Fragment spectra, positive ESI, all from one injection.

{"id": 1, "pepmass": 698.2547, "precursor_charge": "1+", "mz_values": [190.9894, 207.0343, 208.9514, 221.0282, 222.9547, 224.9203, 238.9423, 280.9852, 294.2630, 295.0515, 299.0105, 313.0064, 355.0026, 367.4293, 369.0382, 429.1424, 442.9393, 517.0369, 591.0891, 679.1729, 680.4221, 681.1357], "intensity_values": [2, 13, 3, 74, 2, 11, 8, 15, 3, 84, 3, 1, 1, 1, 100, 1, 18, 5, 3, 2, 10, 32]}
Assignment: Reads as siloxane background ion. This scan alone may not settle the call. Retention time: 23.0 min.

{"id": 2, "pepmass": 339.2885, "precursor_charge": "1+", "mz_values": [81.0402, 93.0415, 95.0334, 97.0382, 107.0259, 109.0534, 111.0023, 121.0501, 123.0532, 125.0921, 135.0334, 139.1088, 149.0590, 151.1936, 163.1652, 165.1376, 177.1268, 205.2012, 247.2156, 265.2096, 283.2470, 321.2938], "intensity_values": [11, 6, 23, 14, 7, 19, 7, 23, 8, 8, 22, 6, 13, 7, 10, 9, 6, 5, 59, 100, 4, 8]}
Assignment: Ion formula probably C21H39O3+. This scan alone may not settle the call. Much of the strong signal is not assigned to this ion. Retention time: 23.3 min.

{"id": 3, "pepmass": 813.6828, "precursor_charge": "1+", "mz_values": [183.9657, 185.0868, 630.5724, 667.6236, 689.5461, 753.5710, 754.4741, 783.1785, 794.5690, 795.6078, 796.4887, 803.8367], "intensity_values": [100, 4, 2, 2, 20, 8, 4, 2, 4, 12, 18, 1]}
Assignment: Ion formula probably C47H94N2O6P+. This scan alone may not settle the call. Retention time: 22.8 min.

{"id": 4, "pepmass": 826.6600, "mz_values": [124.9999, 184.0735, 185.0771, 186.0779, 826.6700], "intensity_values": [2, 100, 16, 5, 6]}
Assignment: Probably PC O-40:4, C48H90NO7P, as [M+H]+. What was isolated is the M+2 isotope of that ion. Retention time: 22.9 min.

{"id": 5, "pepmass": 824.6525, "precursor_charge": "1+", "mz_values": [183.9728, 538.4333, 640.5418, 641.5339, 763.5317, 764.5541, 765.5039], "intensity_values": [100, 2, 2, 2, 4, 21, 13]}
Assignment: Ion formula probably C48H91NO7P+. This scan alone may not settle the call. Much of the strong signal is not assigned to this ion. Retention time: 22.9 min.

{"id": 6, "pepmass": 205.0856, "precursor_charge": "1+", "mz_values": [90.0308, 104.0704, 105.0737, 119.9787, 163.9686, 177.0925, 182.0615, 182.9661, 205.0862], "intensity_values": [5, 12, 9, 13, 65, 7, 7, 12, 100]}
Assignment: Ion formula probably C12H13O3+. This scan alone may not settle the call. Retention time: 22.9 min.

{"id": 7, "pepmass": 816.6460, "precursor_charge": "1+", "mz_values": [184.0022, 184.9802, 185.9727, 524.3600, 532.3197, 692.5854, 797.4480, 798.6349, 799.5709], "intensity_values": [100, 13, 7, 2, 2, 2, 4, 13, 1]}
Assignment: Ion formula probably C46H91NO8P+. This scan alone may not settle the call. Retention time: 23.1 min.

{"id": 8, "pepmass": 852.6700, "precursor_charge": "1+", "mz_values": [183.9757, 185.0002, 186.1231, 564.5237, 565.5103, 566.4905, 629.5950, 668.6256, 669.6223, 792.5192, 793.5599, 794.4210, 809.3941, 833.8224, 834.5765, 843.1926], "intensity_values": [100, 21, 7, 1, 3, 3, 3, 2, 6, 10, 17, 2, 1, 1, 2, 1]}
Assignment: Ion formula probably C50H93NO7P+. What was isolated is the M+2 isotope of that ion. Retention time: 22.9 min.

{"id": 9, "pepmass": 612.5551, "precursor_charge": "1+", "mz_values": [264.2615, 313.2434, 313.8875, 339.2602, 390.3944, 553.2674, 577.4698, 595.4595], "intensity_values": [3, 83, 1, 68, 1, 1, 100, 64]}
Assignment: The ion is C37H74NO5+. This scan alone may not settle the call. Much of the strong signal is not assigned to this ion. Retention time: 23.2 min.

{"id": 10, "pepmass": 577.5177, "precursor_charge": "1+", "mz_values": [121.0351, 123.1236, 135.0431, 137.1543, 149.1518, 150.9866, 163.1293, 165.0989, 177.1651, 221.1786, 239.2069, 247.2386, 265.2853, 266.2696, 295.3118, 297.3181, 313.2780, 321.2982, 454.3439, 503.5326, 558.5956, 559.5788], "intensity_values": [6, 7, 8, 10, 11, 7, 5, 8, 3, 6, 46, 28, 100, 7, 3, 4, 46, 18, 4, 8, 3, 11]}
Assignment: The ion is C37H69O4+. This scan alone may not settle the call. Much of the strong signal is not assigned to this ion. Retention time: 23.3 min.

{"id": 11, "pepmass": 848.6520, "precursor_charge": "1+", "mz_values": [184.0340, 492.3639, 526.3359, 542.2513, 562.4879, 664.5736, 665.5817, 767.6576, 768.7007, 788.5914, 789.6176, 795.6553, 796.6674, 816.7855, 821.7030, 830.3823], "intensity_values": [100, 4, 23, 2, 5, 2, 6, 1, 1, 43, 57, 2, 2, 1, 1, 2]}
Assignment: Ion formula probably C50H91NO7P+. This scan alone may not settle the call. Much of the strong signal is not assigned to this ion. Retention time: 22.7 min.

{"id": 12, "pepmass": 799.6690, "precursor_charge": "1+", "mz_values": [184.0637, 547.3752, 739.4865, 781.6456], "intensity_values": [100, 1, 3, 21], "ion": ["C11H8N2O+•", "", "", ""]}
Assignment: C46H92N2O6P+; most likely C46H91N2O6P as [M+H]+. No structure assigned. This scan alone may not settle the call. Retention time: 23.0 min.

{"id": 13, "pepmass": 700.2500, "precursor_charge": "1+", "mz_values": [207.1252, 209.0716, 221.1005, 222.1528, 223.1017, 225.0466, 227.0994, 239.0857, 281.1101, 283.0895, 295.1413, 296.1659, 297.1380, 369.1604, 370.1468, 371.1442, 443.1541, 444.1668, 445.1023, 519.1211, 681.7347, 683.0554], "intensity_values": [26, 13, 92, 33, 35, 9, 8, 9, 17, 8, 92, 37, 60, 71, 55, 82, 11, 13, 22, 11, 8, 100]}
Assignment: Reads as siloxane background ion. This scan alone may not settle the call. Retention time: 23.1 min.

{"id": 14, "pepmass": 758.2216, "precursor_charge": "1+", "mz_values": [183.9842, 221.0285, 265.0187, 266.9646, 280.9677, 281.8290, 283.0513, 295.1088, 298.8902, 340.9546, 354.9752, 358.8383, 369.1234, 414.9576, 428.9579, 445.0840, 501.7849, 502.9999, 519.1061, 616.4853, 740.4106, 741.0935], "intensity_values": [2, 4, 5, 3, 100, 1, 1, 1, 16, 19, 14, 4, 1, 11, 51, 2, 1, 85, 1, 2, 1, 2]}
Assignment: Reads as siloxane background ion. This scan alone may not settle the call. Retention time: 22.7 min.

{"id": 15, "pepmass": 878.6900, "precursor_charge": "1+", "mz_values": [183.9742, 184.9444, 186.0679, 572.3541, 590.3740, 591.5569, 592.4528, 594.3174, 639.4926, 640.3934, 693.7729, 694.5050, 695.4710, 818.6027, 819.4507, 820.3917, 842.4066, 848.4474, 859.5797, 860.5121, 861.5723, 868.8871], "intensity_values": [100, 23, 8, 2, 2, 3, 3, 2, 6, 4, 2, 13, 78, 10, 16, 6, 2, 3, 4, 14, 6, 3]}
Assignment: Ion formula probably C52H95NO7P+. What was isolated is the M+2 isotope of that ion. Retention time: 23.1 min.

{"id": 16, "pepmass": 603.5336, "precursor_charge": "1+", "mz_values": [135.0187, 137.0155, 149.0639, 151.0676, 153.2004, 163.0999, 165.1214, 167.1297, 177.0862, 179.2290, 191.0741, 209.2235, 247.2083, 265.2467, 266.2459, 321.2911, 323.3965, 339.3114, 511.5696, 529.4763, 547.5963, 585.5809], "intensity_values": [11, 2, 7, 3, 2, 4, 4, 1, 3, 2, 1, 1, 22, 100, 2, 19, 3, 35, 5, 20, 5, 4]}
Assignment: The ion is C39H71O4+. This scan alone may not settle the call. Much of the strong signal is not assigned to this ion. Retention time: 23.3 min.

{"id": 17, "pepmass": 874.6670, "precursor_charge": "1+", "mz_values": [184.0209, 492.4077, 526.3088, 542.3124, 588.5267, 601.4385, 690.5845, 691.6495, 793.6389, 794.6411, 813.7111, 814.6209, 815.5852, 855.5652, 856.5589, 857.6626], "intensity_values": [28, 4, 8, 2, 3, 1, 4, 5, 2, 1, 9, 100, 58, 3, 7, 1], "ion": ["", "", "", "", "", "", "", "", "", "", "", "C50H87O6P+•", "", "", "", ""]}
Assignment: Ion formula probably C52H93NO7P+. This scan alone may not settle the call. Retention time: 22.9 min.

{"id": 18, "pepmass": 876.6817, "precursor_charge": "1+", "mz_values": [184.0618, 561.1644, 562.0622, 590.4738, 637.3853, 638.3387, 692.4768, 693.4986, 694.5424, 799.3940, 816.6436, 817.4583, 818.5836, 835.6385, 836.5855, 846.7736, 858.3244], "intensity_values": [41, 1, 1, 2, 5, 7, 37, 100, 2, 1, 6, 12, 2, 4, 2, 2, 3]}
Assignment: Ion formula probably C52H95NO7P+. This scan alone may not settle the call. Much of the strong signal is not assigned to this ion. Retention time: 23.1 min.

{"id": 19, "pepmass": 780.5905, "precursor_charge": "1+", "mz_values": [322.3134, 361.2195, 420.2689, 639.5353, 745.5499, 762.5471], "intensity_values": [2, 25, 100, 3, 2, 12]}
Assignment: The ion is C45H83NO7P+. This scan alone may not settle the call. Retention time: 23.0 min.

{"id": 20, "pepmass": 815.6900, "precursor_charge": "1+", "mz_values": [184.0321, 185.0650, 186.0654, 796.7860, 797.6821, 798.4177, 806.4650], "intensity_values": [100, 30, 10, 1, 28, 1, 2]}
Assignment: Tentatively the lipid SM 42:2;O2 (C47H93N2O6P, [M+H]+). What was isolated is the M+2 isotope of that ion. Retention time: 23.2 min.

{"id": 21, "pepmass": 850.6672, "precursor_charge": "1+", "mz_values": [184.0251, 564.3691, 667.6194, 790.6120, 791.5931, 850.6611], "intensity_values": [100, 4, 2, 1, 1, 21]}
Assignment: Ion formula probably C50H93NO7P+. Retention time: 22.8 min.

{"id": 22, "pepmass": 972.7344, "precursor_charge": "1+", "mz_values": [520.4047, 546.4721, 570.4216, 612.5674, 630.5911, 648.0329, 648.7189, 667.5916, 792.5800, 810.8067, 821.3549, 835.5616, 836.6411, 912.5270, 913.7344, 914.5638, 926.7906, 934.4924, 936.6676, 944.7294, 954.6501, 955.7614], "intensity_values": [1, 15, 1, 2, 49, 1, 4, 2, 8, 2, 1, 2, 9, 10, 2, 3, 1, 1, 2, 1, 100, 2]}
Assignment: Ion formula probably C54H102NO13+. This scan alone may not settle the call. Much of the strong signal is not assigned to this ion. Retention time: 23.0 min.

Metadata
Instrument: LTQ Velos ETD
This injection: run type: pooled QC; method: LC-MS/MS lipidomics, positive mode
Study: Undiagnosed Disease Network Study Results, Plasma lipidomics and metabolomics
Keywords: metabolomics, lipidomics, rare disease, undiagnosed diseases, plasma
